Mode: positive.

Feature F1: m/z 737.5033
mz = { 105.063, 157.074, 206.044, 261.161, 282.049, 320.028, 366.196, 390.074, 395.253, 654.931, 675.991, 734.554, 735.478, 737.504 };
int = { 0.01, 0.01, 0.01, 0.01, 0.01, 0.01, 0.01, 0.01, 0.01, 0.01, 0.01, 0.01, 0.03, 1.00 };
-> Ion formula probably C36H74NaO13+. A better scan would help confirm this. RT 376 s.

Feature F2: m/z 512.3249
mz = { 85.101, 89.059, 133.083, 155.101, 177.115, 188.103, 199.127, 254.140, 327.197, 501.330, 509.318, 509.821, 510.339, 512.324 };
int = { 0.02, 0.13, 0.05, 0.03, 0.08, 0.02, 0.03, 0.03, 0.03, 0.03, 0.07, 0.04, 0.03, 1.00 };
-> Small ions: 89.059 C4H9O2+, 85.101 C6H13+. Commonly read as 89.059 (polyethylene glycol unit), though other structures fit. No confident formula. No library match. RT 378 s.

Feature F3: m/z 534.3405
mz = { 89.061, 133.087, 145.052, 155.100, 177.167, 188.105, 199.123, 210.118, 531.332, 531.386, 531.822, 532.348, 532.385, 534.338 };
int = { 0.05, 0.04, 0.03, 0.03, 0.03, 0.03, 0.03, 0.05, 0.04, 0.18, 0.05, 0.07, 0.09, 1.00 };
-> No confident formula. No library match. RT 378 s.

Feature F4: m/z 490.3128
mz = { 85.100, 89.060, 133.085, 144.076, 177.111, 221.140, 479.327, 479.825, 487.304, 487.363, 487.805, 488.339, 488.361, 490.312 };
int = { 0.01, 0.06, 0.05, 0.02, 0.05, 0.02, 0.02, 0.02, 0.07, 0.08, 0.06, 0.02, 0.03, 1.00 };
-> Small ions: 144.076 C5H10N3O2+, 89.060 C4H9O2+, 85.100 C6H13+. Commonly read as 89.060 (polyethylene glycol unit), though other structures fit. No confident formula. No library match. RT 378 s.

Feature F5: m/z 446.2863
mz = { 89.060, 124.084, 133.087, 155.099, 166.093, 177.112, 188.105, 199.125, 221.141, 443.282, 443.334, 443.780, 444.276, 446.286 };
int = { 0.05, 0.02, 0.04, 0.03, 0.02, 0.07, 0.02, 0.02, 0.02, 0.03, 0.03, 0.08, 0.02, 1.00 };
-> Small ions: 89.060 C4H9O2+. Commonly read as 89.060 (polyethylene glycol unit), though other structures fit. No confident formula. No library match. RT 379 s.

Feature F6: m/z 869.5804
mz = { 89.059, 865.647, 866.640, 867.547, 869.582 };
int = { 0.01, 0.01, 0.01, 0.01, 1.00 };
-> Ion formula probably C42H86NaO16+. This ion alone may not settle the call. RT 380 s.

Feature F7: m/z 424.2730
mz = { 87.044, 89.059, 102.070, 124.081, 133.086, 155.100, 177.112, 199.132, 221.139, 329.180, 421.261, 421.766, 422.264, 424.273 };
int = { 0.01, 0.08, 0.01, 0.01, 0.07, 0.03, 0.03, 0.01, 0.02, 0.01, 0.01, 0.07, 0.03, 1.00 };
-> Small ions: 89.059 C4H9O2+, 87.044 C4H7O2+. Commonly read as 89.059 (polyethylene glycol unit), though other structures fit. No confident formula. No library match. RT 381 s.

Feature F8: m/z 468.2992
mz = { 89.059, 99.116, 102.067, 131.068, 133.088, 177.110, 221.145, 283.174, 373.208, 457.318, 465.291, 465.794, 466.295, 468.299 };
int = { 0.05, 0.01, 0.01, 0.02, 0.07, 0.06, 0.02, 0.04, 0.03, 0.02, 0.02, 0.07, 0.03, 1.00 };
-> Small ions: 99.116 C7H15+. No confident formula. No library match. RT 381 s.

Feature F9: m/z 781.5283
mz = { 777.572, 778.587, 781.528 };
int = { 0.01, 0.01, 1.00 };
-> Ion formula probably C38H78NaO14+. This ion alone may not settle the call. RT 381 s.

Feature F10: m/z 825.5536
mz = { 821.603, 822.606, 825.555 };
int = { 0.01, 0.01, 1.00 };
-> Ion formula probably C40H82NaO15+. This ion alone may not settle the call. RT 381 s.

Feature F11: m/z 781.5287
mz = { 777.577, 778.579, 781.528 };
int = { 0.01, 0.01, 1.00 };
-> Ion formula probably C38H78NaO14+. This ion alone may not settle the call. RT 382 s.

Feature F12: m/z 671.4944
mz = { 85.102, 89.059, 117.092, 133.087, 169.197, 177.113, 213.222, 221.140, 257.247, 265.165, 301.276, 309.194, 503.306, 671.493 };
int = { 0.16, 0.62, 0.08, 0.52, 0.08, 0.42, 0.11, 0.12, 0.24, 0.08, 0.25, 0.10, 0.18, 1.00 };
assignment = ["C6H13+", "C4H9O2+", "", "", "", "C8H17O4+", "C14H29O+", "", "C16H33O2+", "C12H25O6+", "", "", "C22H47O12+ (loss of C12H24)", "precursor"]
-> Likely formula C34H70O12 ([M+H]+, ion C34H71O12+). A better scan would help confirm this. (p = 0.76). RT 382 s.
Structure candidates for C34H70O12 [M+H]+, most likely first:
  CCCCCCCCCCCCOCCOCCOCCOCCOCCOCCOCCOCCOCCOCCOCCO (31%)
  CCCCCCCOCCOCCOCCOCCOCCOCCOCCOCCOCCOCCOCCOCCCCC (7%)
  something else (62%)

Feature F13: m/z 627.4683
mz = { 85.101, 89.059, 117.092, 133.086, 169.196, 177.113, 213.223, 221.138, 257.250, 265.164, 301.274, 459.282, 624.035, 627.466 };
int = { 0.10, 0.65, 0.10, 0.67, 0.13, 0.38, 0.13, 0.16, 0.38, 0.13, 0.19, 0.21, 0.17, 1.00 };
assignment = ["C6H13+", "C4H9O2+", "", "C6H13O3+", "", "C8H17O4+", "", "C10H21O5+", "", "C12H25O6+", "C18H37O3+", "", "", "precursor"]
-> Tentatively CCCCCCCCCCCCOCCOCCOCCOCCOCCOCCOCCOCCOCCOCCO or a related isomer (C32H66O11, [M+H]+). Likely class: Organooxygen compounds. A better scan would help confirm this. (p = 0.51). RT 383 s.
Structure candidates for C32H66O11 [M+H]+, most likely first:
  CCCCCCCCCCCCOCCOCCOCCOCCOCCOCCOCCOCCOCCOCCO (34%)
  something else (66%)

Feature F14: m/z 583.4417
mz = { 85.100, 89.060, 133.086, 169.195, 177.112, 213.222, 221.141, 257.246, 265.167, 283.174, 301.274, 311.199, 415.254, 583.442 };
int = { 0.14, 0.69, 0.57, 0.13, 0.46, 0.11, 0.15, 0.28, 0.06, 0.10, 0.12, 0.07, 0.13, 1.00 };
assignment = ["", "C4H9O2+", "C6H13O3+", "C12H25+", "C8H17O4+", "", "", "C16H33O2+", "", "C12H27O7+", "C18H37O3+", "C21H27O2+", "C18H39O10+ (loss of C12H24)", "precursor"]
-> Tentatively Polidocanol, CCCCCCCCCCCCOCCOCCOCCOCCOCCOCCOCCOCCOCCO or a related isomer (C30H62O10, [M+H]+). Likely class: Organooxygen compounds. (p = 0.58). RT 384 s.
Structure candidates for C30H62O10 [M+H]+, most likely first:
  Polidocanol, CCCCCCCCCCCCOCCOCCOCCOCCOCCOCCOCCOCCOCCO (58%)
  something else (42%)

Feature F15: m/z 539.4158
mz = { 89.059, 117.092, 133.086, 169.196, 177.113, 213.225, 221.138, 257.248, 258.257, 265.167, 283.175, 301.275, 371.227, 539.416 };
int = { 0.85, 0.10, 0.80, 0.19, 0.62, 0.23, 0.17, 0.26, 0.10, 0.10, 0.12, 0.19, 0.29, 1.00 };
assignment = ["C4H9O2+", "C6H13O2+", "C6H13O3+", "C12H25+", "", "", "C10H21O5+", "", "", "", "C12H27O7+", "", "C16H35O9+ (loss of C12H24)", "precursor"]
-> Likely formula C28H58O9 ([M+H]+, ion C28H59O9+). This ion alone may not settle the call. (p = 0.70). RT 385 s.
